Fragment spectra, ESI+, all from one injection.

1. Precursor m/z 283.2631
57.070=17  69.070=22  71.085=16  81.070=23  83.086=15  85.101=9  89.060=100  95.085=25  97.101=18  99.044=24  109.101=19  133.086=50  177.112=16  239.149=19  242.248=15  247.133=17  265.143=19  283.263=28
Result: C18H35O2+; most likely C18H34O2 as [M+H]+. No structure assigned. Confidence 0.89. RT 355 s.
Assigned peaks: 283.263 precursor; 109.101 C8H13+ loss of C10H22O2; 99.044 C5H7O2+ loss of C13H28; 97.101 C7H13+ loss of C11H22O2; 95.085 C7H11+ loss of C11H24O2; 85.101 C6H13+ loss of C12H22O2; 83.086 C6H11+; 81.070 C6H9+; 71.085 C5H11+; 69.070 C5H9+; 57.070 C4H9+

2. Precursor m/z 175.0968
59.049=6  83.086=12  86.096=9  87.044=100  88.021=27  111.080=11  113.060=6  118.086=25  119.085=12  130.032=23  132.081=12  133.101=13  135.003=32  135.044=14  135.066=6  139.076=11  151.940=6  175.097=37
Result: C8H15O4+; most likely C8H14O4 as [M+H]+. No structure assigned. RT 356 s.

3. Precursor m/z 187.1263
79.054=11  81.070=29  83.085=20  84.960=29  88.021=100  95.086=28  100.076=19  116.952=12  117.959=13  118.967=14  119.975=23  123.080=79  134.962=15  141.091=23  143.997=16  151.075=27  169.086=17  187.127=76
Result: Ion formula probably C9H19N2S+. RT 356 s.

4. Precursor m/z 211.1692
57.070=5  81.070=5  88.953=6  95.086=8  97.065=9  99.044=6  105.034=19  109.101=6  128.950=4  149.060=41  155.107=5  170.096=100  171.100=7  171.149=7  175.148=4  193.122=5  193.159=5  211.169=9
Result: C13H23O2+; most likely C13H22O2 as [M+H]+. No structure assigned. Much of the strong signal is not assigned to this ion. RT 357 s.

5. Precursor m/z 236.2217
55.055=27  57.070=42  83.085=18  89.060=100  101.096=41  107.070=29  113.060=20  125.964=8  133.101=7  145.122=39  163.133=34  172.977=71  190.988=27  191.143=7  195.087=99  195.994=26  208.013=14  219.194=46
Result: [M+NH4]+ of C12H26O3; best candidate, uncertain: 1-[2-(2-butoxyethoxy)ethoxy]butane, CCCCOCCOCCOCCCC. Class: Organooxygen compounds. Confidence 0.69. RT 358 s.
Assigned peaks: 219.194 C12H27O3+ loss of NH3; 163.133 C8H19O3+ loss of C4H11N; 107.070 C4H11O3+ loss of C8H19N; 101.096 C6H13O+ loss of C6H17NO2; 83.085 C6H11+ loss of C6H19NO3; 57.070 C4H9+ loss of C8H21NO3; 55.055 C4H7+ loss of C8H23NO3
Possible structures for C12H26O3 [M+NH4]+ (probability): 1-[2-(2-butoxyethoxy)ethoxy]butane, CCCCOCCOCCOCCCC 0.69; other 0.31

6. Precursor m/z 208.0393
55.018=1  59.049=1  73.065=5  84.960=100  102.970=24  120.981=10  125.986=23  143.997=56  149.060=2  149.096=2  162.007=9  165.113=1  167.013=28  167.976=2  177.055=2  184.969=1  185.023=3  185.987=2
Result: Probably not a sample metabolite as such: calcium adduct ion, CaC7H10N3O2+. Confidence 0.63. RT 358 s.

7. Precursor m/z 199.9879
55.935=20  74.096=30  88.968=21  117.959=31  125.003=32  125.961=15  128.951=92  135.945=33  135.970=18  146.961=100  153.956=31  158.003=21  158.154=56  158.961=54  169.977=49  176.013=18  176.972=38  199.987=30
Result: Probably not a sample metabolite as such: iron adduct ion, FeC5H8N2O3+. Confidence 0.93. RT 359 s.

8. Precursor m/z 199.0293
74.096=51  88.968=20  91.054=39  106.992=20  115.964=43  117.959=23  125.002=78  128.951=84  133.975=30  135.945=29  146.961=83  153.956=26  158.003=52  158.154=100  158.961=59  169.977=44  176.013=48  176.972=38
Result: Probably not a sample metabolite as such: iron adduct ion, FeC7H13NO2+. Confidence 0.93. RT 361 s.

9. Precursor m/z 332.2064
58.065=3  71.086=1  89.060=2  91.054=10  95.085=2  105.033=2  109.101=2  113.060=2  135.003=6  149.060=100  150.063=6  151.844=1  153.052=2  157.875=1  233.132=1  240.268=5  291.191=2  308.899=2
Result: Ion formula probably C16H30NO6+. This spectrum alone may not be enough to confirm it. Confidence 0.73. RT 362 s.
Assigned peaks: 149.060 C9H9O2+ loss of C7H21NO4; 91.054 C7H7+

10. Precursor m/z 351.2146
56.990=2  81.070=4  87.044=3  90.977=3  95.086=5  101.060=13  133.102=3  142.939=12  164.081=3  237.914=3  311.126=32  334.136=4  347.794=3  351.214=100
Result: Ion formula probably C18H32NaO5+. This scan alone may not settle the call. RT 362 s.

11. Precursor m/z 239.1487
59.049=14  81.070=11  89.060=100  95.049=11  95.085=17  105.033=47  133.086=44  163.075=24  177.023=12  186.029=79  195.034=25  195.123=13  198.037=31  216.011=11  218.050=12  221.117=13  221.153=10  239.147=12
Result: Ion formula probably C10H23O6+. Confidence 0.64. RT 364 s.
Assigned peaks: 239.147 precursor; 195.123 C8H19O5+ loss of C2H4O; 133.086 C6H13O3+ loss of C4H10O3; 105.033 C7H5O+ loss of C3H18O5; 95.085 C7H11+ loss of C3H12O6; 95.049 C6H7O+ loss of C4H16O5; 89.060 C4H9O2+ loss of C6H14O4; 81.070 C6H9+ loss of C4H14O6; 59.049 C3H7O+ loss of C7H16O5
Possible structures for C10H22O6 [M+H]+ (probability): pentaethylene glycol, OCCOCCOCCOCCOCCO 0.42; other 0.58

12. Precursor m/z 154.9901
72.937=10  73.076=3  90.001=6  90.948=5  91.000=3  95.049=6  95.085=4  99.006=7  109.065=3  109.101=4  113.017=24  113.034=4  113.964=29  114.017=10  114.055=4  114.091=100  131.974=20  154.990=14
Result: Probably not a sample metabolite as such: iron adduct ion, FeC4H7N2O+. This scan alone may not settle the call. Confidence 0.94. RT 364 s.

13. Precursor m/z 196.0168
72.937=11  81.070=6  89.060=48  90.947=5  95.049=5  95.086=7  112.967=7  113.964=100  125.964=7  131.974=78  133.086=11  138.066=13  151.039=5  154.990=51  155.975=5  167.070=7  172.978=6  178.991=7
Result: Probably not a sample metabolite as such: iron adduct ion, FeC6H10N3O+. Confidence 0.73. RT 365 s.

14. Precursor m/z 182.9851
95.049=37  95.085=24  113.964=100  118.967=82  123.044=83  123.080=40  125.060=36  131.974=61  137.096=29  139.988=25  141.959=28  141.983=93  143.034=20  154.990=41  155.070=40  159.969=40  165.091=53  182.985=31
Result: Probably not a sample metabolite as such: iron adduct ion, FeC5H7N2O2+. This scan alone may not settle the call. Confidence 0.86. RT 365 s.

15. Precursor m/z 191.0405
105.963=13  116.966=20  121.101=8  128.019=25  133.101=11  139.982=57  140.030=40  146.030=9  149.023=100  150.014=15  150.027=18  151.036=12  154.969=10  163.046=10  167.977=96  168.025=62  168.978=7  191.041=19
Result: Losses from the precursor: CO to 163.046. RT 365 s.

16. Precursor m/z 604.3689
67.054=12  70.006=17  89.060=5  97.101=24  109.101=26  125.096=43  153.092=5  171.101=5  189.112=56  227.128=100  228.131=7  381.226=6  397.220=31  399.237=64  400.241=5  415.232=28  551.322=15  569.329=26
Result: Ion formula probably C30H54NO11+. RT 369 s.
Assigned peaks: 551.322 C30H47O9+ loss of 2 H2O + NH3; 415.232 C21H35O8+ loss of C9H19NO3; 399.237 C21H35O7+; 381.226 C21H33O6+; 227.128 C12H19O4+; 189.112 C9H17O4+; 171.101 C9H15O3+; 153.092 C9H13O2+; 125.096 C8H13O+; 109.101 C8H13+; 97.101 C7H13+; 89.060 C4H9O2+; 67.054 C5H7+

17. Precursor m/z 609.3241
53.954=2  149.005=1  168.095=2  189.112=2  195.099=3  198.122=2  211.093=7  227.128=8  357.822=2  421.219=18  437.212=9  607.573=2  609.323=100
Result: Ion formula probably C30H50NaO11+. RT 370 s.
Assigned peaks: 609.323 precursor; 421.219 C21H34NaO7+ loss of C9H16O4; 227.128 C12H19O4+; 211.093 C9H16NaO4+; 195.099 C9H16NaO3+; 189.112 C9H17O4+; 149.005 C2H6NaO6+

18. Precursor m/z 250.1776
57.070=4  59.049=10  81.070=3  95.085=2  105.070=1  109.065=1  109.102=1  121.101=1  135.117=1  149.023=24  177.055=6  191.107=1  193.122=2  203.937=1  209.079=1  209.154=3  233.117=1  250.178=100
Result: The ion is C13H25NNaO2+. Another ion of the same compound would help confirm this. RT 370 s.

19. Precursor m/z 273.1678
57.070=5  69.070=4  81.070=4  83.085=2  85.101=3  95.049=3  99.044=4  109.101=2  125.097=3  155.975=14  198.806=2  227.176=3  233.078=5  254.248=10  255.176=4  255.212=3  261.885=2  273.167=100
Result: Fragments with one fitting formula: 109.101 C8H13+, 99.044 C5H7O2+, 95.049 C6H7O+, 85.101 C6H13+, 83.085 C6H11+, 81.070 C6H9+, 69.070 C5H9+, 57.070 C4H9+. RT 371 s.

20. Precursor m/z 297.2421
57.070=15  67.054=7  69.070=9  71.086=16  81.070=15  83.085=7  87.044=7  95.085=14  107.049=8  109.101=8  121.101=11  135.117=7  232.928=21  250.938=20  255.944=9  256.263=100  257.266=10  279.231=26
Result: The ion is C18H33O3+. Much of the strong signal is not assigned to this ion. RT 372 s.

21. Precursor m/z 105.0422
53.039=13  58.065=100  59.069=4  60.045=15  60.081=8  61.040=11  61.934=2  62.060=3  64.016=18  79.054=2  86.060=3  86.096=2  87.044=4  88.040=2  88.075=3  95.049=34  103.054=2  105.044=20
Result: Fragments with one fitting formula: 60.045 C2H6NO+, 53.039 C4H5+. RT 372 s.

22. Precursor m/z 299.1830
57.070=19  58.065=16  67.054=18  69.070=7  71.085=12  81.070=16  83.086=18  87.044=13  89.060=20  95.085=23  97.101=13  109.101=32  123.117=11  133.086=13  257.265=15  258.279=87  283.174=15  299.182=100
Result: Fragments with one fitting formula: 133.086 C6H13O3+, 123.117 C9H15+, 109.101 C8H13+, 97.101 C7H13+, 95.085 C7H11+, 89.060 C4H9O2+, 87.044 C4H7O2+, 83.086 C6H11+, 81.070 C6H9+, 71.085 C5H11+, 69.070 C5H9+, 67.054 C5H7+, 58.065 C3H8N+, 57.070 C4H9+. Often a marker: 89.060 (polyethylene glycol unit); isomers are possible. RT 372 s.

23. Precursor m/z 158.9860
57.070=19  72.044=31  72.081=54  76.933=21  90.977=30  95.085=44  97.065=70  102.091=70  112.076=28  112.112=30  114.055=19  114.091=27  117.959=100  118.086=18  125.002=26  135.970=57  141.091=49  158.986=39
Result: Likely inorganic or metal-containing ion. This scan alone may not settle the call. Confidence 0.78. RT 374 s.

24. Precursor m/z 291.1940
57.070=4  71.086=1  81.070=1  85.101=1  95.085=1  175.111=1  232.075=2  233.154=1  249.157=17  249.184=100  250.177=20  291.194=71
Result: Ion formula probably C18H27O3+. Confidence 0.88. RT 374 s.
Assigned peaks: 291.194 precursor; 249.184 C16H25O2+ loss of C2H2O

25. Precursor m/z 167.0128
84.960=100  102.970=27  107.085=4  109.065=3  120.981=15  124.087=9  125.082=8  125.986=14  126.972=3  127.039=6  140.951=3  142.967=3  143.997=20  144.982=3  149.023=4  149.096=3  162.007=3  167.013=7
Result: Likely inorganic or metal-containing ion. Confidence 0.80. RT 375 s.

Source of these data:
Mass spectrometer: Q Exactive
Method: C18 positive ESI Q Exactive Plus
Run type: blank
Title: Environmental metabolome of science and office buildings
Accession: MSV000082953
